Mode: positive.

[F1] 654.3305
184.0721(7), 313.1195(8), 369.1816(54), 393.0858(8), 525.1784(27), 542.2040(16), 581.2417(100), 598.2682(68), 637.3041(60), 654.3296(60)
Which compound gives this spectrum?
Best ion formula, uncertain: C33H54NO8P2+. A better scan would help confirm this. RT = 7.9 min.
Annotated peaks: m/z 184.0721 C5H15NO4P+; m/z 313.1195 C15H22O5P+; m/z 369.1816 C19H30O5P+; m/z 393.0858 C15H23O8P2+; m/z 525.1784 C25H35O8P2+; m/z 542.2040 C25H38NO8P2+; m/z 581.2417 C29H43O8P2+; m/z 598.2682 C29H46NO8P2+; m/z 637.3041 C33H51O8P2+; m/z 654.3296 precursor

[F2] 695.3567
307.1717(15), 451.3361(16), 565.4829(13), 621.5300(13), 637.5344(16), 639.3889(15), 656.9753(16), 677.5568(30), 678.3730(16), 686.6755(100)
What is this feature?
Best ion formula, uncertain: C35H57N2O8P2+. Another ion of the same compound would help confirm this. Much of the strong signal is not assigned to this ion. RT = 8.0 min

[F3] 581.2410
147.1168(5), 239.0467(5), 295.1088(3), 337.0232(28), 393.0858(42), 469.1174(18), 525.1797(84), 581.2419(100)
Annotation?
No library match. No confident formula. Neutral losses: C4H8 to 525.1797. By mass alone: 147.1168 C11H15+. RT = 8.0 min

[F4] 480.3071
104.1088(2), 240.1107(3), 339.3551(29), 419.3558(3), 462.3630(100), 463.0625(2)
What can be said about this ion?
Ion formula C23H47NO7P+; adduct and structure open. A better scan would help confirm this. Much of the strong signal is not assigned to this ion. RT = 8.1 min

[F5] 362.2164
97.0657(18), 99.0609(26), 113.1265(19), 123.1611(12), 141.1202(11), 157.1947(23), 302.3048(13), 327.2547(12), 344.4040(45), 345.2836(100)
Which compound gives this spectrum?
Ion formula C17H32NO7+; adduct and structure open. A better scan would help confirm this. Much of the strong signal is not assigned to this ion. RT = 8.1 min

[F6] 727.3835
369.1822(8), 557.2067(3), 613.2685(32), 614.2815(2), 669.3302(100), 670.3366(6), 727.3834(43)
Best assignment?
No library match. Tentative formulas, best first: C32H59N2O16+, score 0.10. RT = 8.2 min

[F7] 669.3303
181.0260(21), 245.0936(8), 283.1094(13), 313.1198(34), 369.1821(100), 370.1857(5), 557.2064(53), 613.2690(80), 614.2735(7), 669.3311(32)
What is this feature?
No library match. Tentative formulas, best first: C41H46N2NaO5+, score 0.11. Neutral losses: C4H8 to 613.2690. RT = 8.2 min

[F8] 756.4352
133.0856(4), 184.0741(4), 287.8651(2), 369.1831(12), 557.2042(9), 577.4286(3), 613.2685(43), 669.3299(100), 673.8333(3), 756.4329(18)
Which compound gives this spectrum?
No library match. Tentative formulas, best first: C35H66NO16+, score 0.74; C36H70NO11S2+, score 0.15. The first would be C35H62O16 as [M+NH4]+. Under C35H66NO16+: peaks explained: 669.3299 C30H53O16+, 613.2685 C26H45O16+, 557.2042 C22H37O16+, 369.1831 C26H25O2+. RT = 8.3 min

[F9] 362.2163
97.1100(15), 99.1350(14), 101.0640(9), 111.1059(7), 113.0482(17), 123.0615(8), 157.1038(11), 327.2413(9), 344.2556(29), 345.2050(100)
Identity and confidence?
Ion formula C17H32NO7+; adduct and structure open. A better scan would help confirm this. Much of the strong signal is not assigned to this ion. RT = 8.4 min

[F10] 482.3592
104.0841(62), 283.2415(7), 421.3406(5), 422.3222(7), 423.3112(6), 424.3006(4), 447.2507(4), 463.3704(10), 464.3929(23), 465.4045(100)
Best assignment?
Ion formula C24H53NO6P+; adduct and structure open. A better scan would help confirm this. Much of the strong signal is not assigned to this ion. RT = 8.4 min

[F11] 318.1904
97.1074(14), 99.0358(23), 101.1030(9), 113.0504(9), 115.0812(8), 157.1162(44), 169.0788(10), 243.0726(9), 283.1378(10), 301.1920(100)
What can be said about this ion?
Ion formula C15H28NO6+; adduct and structure open. A better scan would help confirm this. Much of the strong signal is not assigned to this ion. RT = 8.4 min

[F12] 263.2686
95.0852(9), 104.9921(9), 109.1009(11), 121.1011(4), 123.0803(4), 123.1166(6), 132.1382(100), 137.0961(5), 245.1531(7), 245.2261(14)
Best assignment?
Best ion formula, uncertain: C14H35N2O2+. RT = 8.5 min.
Annotated peaks: m/z 95.0852 C7H11+; m/z 109.1009 C8H13+; m/z 121.1011 C9H13+; m/z 123.1166 C9H15+; m/z 132.1382 C7H18NO+

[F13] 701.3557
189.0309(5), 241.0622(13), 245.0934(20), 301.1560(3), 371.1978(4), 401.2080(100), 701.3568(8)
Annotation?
Best ion formula, uncertain: C35H59O10P2+. RT = 8.6 min.
Annotated peaks: m/z 189.0309 C7H10O4P+; m/z 241.0622 C11H14O4P+; m/z 245.0934 C11H18O4P+; m/z 401.2080 C20H34O6P+; m/z 701.3568 precursor

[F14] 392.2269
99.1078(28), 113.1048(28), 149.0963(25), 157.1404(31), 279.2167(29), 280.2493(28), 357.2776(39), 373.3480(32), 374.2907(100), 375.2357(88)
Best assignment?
Best ion formula, uncertain: C18H34NO8+. A better scan would help confirm this. RT = 8.7 min

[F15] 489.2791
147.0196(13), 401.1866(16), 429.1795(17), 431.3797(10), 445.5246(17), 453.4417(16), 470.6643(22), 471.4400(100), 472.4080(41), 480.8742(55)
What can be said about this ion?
Best ion formula, uncertain: C26H42NaO7+. A better scan would help confirm this. Much of the strong signal is not assigned to this ion. RT = 8.7 min

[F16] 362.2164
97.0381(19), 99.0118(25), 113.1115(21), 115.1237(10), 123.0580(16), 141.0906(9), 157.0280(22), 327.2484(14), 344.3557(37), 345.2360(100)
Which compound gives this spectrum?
Ion formula C17H32NO7+; adduct and structure open. A better scan would help confirm this. Much of the strong signal is not assigned to this ion. RT = 8.8 min

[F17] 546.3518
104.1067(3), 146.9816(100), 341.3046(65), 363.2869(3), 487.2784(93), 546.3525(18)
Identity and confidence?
Likely the lipid LPC 18:0 (C26H54NO7P, [M+Na]+). RT = 8.8 min.
Annotated peaks: m/z 146.9816 C2H5NaO4P+; m/z 341.3046 C21H41O3+; m/z 487.2784 C23H45NaO7P+; m/z 546.3525 precursor

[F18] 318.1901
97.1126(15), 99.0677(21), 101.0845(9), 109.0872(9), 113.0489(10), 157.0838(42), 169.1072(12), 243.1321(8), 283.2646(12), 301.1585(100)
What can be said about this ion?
Ion formula C15H28NO6+; adduct and structure open. A better scan would help confirm this. Much of the strong signal is not assigned to this ion. RT = 8.9 min

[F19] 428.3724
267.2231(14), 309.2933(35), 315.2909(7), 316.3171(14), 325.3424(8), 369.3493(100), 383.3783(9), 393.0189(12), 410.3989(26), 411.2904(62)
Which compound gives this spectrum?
Best ion formula, uncertain: C25H50NO4+. A better scan would help confirm this. Much of the strong signal is not assigned to this ion. RT = 8.9 min

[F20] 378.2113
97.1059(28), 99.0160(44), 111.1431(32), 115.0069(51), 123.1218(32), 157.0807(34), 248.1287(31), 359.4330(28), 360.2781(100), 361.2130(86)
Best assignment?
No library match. No confident formula. RT = 9.0 min

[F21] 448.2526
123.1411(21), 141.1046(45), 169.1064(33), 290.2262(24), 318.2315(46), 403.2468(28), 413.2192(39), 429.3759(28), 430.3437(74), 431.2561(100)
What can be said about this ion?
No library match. No confident formula. RT = 9.0 min

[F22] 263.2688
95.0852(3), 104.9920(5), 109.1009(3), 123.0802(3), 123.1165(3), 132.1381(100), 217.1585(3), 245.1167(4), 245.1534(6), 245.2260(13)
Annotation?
Best ion formula, uncertain: C14H35N2O2+. RT = 9.1 min.
Annotated peaks: m/z 132.1381 C7H18NO+

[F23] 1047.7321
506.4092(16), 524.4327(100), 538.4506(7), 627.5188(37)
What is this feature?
Ion formula C52H109N2O14P2+; adduct and structure open. A better scan would help confirm this. Much of the strong signal is not assigned to this ion. RT = 9.2 min

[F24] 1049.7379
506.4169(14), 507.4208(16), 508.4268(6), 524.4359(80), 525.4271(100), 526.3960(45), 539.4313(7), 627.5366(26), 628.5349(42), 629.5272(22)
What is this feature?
Ion formula C52H109N2O14P2+; adduct and structure open. The selected precursor is its M+2 isotope peak. RT = 9.2 min

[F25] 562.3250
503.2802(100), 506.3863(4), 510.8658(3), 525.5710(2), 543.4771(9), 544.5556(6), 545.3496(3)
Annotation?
Ion formula C26H54KNO7P+; adduct and structure open. A better scan would help confirm this. RT = 9.2 min

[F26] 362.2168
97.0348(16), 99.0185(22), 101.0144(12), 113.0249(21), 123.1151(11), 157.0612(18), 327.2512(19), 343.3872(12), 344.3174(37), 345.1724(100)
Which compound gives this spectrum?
Ion formula C17H32NO7+; adduct and structure open. A better scan would help confirm this. Much of the strong signal is not assigned to this ion. RT = 9.3 min

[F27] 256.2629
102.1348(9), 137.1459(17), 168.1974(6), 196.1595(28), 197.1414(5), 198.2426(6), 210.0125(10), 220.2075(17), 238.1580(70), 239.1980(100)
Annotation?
Best ion formula, uncertain: C16H34NO+. A better scan would help confirm this. Much of the strong signal is not assigned to this ion. RT = 9.4 min

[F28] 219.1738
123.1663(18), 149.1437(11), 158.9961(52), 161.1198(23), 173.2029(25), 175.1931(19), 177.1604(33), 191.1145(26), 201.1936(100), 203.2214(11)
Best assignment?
Best ion formula, uncertain: C15H23O+. A better scan would help confirm this. Much of the strong signal is not assigned to this ion. RT = 9.4 min

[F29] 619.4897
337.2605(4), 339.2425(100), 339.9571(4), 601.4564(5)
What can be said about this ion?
Best ion formula, uncertain: C36H68NaO6+. A better scan would help confirm this. RT = 9.4 min

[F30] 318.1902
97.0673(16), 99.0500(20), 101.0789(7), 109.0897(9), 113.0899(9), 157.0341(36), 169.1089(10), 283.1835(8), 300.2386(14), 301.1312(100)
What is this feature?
Ion formula C15H28NO6+; adduct and structure open. A better scan would help confirm this. Much of the strong signal is not assigned to this ion. RT = 9.5 min

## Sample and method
Species: Homo sapiens
Mass spectrometer: LTQ Velos ETD
Material: blood plasma
Clinical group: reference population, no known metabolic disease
Method: LC-MS/MS lipidomics positive mode
Dataset: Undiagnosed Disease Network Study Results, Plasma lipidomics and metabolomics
